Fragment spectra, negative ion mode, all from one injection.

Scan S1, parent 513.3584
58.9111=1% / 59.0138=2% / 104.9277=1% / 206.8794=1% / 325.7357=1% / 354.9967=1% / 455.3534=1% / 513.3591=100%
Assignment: Main product ions: 455.3534 C30H47O3-, 59.0138 C2H3O2-. Ion formula probably C32H49O5-. Energy setting: 27.5.

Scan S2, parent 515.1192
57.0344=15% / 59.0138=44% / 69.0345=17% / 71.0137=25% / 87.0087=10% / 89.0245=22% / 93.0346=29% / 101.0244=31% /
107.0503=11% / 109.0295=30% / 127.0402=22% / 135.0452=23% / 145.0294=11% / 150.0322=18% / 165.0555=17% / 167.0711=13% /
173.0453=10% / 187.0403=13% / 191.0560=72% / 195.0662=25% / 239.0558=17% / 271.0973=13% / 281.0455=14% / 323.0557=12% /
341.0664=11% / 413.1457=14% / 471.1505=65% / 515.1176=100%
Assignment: Fragment formulas: 191.0560 C7H11O6-, 101.0244 C4H5O3-, 59.0138 C2H3O2-. Ion formula probably C25H23O12-. Energy setting: 27.5.

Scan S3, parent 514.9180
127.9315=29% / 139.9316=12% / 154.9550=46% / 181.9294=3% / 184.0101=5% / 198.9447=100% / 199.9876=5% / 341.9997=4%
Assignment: Reads as inorganic or metal-containing ion. Energy setting: 27.5.
